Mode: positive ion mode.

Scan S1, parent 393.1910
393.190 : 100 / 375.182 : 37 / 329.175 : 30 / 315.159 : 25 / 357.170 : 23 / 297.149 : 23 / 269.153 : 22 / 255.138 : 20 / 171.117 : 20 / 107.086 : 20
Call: Neutral losses: H2O to 375.182, 2 H2O to 357.170, CH2O2 + H2O to 329.175. Ion C21H29O7+, likely [M+H]+ of C21H28O7; structure open. Likely class: Prenol lipids. Confidence 0.86. RT 429 s.

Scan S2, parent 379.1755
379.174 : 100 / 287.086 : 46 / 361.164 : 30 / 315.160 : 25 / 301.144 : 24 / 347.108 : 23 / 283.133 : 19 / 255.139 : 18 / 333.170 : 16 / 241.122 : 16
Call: Neutral losses: H2O to 361.164, CH2O2 to 333.170, CH2O2 + H2O to 315.160. Ion C20H27O7+, likely [M+H]+ of C20H26O7; structure open. Confidence 0.87. RT 431 s.

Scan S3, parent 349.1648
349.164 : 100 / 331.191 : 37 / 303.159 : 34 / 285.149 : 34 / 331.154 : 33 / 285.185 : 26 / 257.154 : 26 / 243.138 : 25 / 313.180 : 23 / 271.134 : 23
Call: Neutral losses: H2O to 331.154, CH2O2 to 303.159, CH2O2 + H2O to 285.149. Ion C19H25O6+, likely [M+H]+ of C19H24O6; structure open. Confidence 0.88. RT 434 s.

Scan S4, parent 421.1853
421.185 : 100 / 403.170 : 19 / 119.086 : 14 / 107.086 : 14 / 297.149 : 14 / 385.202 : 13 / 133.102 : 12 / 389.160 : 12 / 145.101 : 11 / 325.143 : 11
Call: Neutral losses: CH4O to 389.160. Best ion formula, uncertain: C22H29O8+. Confidence 0.58. RT 437 s.

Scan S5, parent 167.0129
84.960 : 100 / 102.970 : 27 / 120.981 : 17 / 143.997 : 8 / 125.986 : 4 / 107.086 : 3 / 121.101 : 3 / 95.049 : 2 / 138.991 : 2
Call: Reads as inorganic or metal-containing ion. Confidence 0.80. RT 437 s.

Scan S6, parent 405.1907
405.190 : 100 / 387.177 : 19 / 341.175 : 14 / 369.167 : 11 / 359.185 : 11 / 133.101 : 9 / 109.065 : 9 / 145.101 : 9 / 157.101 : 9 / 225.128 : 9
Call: Neutral losses: CH2O2 to 359.185, CH2O2 + H2O to 341.175, C6H12O6 to 225.128. Peaks explained: 359.185 C21H27O5+, 341.175 C21H25O4+, 157.101 C12H13+, 145.101 C11H13+, 133.101 C10H13+, 109.065 C7H9O+. Ion C22H29O7+, likely [M+H]+ of C22H28O7; structure open. Confidence 0.85. RT 438 s.

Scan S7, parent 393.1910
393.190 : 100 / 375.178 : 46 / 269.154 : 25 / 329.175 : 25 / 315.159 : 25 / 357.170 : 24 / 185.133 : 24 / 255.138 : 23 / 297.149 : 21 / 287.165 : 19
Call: Neutral losses: 2 H2O to 357.170, CH2O2 + H2O to 329.175. Fragments: 357.170 C21H25O5+, 329.175 C20H25O4+, 315.159 C19H23O4+, 269.154 C18H21O2+, 255.138 C17H19O2+, 185.133 C14H17+. Ion C21H29O7+, likely [M+H]+ of C21H28O7; structure open. Confidence 0.74. RT 441 s.

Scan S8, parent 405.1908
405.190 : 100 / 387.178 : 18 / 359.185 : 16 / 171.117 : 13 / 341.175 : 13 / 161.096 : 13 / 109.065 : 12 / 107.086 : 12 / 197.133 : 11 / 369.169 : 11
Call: Neutral losses: 2 H2O to 369.169, CH2O2 to 359.185, CH2O2 + H2O to 341.175. Ion C22H29O7+, likely [M+H]+ of C22H28O7; structure open. Confidence 0.86. RT 444 s.

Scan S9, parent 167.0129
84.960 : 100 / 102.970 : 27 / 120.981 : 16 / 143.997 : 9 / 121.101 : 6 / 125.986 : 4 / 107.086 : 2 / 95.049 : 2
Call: Reads as inorganic or metal-containing ion. Confidence 0.80. RT 446 s.

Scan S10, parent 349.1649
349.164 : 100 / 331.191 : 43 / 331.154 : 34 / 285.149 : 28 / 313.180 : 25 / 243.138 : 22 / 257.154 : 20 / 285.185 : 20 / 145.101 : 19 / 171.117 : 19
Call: Neutral losses: H2O to 331.154, CH2O2 + H2O to 285.149. Fragments: 331.154 C19H23O5+, 285.149 C18H21O3+, 243.138 C16H19O2+. Ion C19H25O6+, likely [M+H]+ of C19H24O6; structure open. Confidence 0.87. RT 447 s.

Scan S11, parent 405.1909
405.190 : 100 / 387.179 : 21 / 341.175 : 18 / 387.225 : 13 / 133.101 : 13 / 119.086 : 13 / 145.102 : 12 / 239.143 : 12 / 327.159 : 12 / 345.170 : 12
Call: Neutral losses: H2O to 387.179, C2H4O2 to 345.170, CH2O2 + H2O to 341.175. Ion C22H29O7+, likely [M+H]+ of C22H28O7; structure open. Confidence 0.83. RT 450 s.

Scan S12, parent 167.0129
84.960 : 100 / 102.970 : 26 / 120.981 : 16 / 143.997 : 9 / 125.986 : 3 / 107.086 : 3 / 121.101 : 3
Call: Reads as inorganic or metal-containing ion. Confidence 0.80. RT 452 s.

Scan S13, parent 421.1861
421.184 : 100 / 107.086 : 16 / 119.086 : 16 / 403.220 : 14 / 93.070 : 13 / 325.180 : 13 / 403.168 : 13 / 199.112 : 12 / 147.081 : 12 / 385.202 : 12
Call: Ion C22H29O8+, likely [M+H]+ of C22H28O8; structure open. This scan alone may not settle the call. Confidence 0.84. RT 455 s.

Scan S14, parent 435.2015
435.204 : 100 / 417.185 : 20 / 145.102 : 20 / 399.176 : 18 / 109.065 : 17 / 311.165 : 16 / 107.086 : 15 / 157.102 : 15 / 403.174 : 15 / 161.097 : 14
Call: Best ion formula, uncertain: C23H31O8+. Confidence 0.81. RT 456 s.
Possible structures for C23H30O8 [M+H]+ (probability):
  0.13 CC12CC3OC(=O)C45C(O)CC(O)CC4(O)CCC(C35)C1(O)CCC2C1=CC(=O)OC1
  0.87 other

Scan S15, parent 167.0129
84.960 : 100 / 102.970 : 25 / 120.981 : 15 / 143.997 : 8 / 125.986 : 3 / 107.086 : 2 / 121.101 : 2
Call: Reads as inorganic or metal-containing ion. Confidence 0.80. RT 458 s.

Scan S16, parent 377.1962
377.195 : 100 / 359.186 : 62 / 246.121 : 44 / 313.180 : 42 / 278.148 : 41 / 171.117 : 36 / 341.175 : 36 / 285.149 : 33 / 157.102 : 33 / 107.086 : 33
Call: Neutral losses: H2O to 359.186, 2 H2O to 341.175, CH2O2 + H2O to 313.180. Ion C21H29O6+, likely [M+H]+ of C21H28O6; structure open. Likely class: Prenol lipids. Confidence 0.86. RT 459 s.
Possible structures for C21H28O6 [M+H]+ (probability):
  0.23 picrasin B, COC1=C(C)C2CC(=O)OC3CC4C(C)CC(O)C(=O)C4(C)C(C1=O)C32C
  0.08 COC1=CC(C)C2CC3OC(=O)CC4C(C)C(O)C(=O)C(C2(C)C1=O)C34C
  0.69 other

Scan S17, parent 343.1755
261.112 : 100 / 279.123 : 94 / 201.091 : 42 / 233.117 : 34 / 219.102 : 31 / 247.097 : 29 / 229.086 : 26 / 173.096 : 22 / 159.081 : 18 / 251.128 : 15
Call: Ion C17H27O7+, likely [M+H]+ of C17H26O7; structure open. Confidence 0.87. RT 460 s.

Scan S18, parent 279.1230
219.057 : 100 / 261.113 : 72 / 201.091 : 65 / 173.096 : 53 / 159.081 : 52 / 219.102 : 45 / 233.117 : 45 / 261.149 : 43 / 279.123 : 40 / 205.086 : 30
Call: Neutral losses: H2O to 261.113, CH2O2 to 233.117, C2H4O2 to 219.102. Peaks explained: 261.113 C15H17O4+, 201.091 C13H13O2+. Composition C15H19O5+; not identified further. Confidence 1.00. RT 461 s.

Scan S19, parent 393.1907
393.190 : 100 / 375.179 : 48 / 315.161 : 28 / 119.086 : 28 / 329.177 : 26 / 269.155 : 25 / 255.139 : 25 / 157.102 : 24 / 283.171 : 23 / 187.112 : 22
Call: Main product ions: 255.139 C17H19O2+, 187.112 C13H15O+, 157.102 C12H13+, 119.086 C9H11+. Ion C21H29O7+, likely [M+H]+ of C21H28O7; structure open. Confidence 0.86. RT 464 s.

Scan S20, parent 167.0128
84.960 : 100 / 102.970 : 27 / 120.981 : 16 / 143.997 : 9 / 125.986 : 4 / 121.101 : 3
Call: Reads as inorganic or metal-containing ion. Confidence 0.80. RT 470 s.

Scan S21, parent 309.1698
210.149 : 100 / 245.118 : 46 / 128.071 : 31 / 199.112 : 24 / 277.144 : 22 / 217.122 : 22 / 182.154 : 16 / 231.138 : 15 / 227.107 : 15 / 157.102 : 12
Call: Neutral losses: CH4O to 277.144. Composition C17H25O5+; not identified further. This scan alone may not settle the call. Confidence 0.97. RT 472 s.

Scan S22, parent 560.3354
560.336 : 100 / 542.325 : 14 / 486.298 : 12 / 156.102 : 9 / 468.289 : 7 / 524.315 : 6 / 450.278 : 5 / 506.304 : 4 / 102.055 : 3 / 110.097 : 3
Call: Neutral losses: H2O to 542.325, 2 H2O to 524.315, 3 H2O to 506.304. Small ions: 156.102 C8H14NO2+, 110.097 C7H12N+, 102.055 C4H8NO2+. Candidate ion formulas, none certain: C28H51NO8P+ (100% of fragment height). Top candidate: [M+H]+ of C28H50NO8P. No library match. RT 474 s.

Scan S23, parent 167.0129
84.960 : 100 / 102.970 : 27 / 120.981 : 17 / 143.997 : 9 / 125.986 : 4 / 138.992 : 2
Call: Reads as inorganic or metal-containing ion. Confidence 0.80. RT 476 s.

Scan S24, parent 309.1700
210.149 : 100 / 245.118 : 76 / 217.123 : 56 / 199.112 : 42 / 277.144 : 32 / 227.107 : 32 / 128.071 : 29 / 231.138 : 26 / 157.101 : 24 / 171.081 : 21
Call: Neutral losses: CH4O to 277.144. Composition C17H25O5+; not identified further. Confidence 1.00. RT 478 s.

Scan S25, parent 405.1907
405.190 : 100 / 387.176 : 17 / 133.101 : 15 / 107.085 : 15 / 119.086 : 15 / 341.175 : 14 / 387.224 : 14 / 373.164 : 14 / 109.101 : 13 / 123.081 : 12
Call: Neutral losses: CH4O to 373.164, CH2O2 + H2O to 341.175. Assigned ions: 341.175 C21H25O4+, 133.101 C10H13+, 119.086 C9H11+, 107.085 C8H11+. Ion C22H29O7+, likely [M+H]+ of C22H28O7; structure open. Confidence 0.86. RT 478 s.

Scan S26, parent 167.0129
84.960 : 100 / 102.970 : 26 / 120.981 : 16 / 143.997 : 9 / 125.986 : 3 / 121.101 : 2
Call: Reads as inorganic or metal-containing ion. Confidence 0.80. RT 483 s.

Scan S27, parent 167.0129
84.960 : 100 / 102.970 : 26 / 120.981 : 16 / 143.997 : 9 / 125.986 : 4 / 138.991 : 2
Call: Reads as inorganic or metal-containing ion. Confidence 0.80. RT 489 s.

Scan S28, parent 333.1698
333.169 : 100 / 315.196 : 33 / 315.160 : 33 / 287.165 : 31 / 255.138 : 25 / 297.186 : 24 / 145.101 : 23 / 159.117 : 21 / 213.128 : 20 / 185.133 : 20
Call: Neutral losses: H2O to 315.160, CH2O2 to 287.165. Composition C19H25O5+; not identified further. Confidence 1.00. RT 493 s.

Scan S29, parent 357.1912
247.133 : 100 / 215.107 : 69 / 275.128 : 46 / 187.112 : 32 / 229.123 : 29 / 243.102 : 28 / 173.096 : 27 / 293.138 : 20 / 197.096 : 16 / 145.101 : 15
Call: Ion C18H29O7+, likely [M+H]+ of C18H28O7; structure open. Confidence 0.86. RT 495 s.

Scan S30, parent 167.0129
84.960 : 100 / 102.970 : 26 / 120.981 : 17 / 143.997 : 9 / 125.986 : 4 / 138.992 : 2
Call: Reads as inorganic or metal-containing ion. Confidence 0.80. RT 495 s.

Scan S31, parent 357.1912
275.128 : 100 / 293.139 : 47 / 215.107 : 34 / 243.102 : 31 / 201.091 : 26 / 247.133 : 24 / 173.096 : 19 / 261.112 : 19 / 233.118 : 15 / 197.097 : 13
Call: Ion C18H29O7+, likely [M+H]+ of C18H28O7; structure open. Confidence 0.88. RT 501 s.

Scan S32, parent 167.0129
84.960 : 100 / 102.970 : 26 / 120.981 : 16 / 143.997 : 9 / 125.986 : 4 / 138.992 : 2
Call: Reads as inorganic or metal-containing ion. Confidence 0.80. RT 501 s.

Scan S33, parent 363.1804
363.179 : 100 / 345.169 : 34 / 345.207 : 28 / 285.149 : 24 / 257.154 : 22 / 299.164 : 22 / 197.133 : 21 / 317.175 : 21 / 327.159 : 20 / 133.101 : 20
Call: Neutral losses: H2O to 345.169, 2 H2O to 327.159, CH2O2 to 317.175, CH2O2 + H2O to 299.164. Assigned ions: 345.169 C20H25O5+, 299.164 C19H23O3+, 285.149 C18H21O3+, 257.154 C17H21O2+. Ion C20H27O6+, likely [M+H]+ of C20H26O6; structure open. Confidence 0.83. RT 503 s.

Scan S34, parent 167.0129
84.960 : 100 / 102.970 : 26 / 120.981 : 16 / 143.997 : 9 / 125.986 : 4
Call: Reads as inorganic or metal-containing ion. Confidence 0.80. RT 507 s.

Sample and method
Source given for the study: environmental samples
Instrument: Q Exactive
Study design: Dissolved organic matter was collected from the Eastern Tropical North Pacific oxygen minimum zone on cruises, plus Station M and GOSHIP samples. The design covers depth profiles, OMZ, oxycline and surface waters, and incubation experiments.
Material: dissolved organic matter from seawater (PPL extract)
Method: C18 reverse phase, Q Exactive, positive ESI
Extract: solid phase extraction (PPL), methanol
Title: Lab ETNP 2017 and 2018
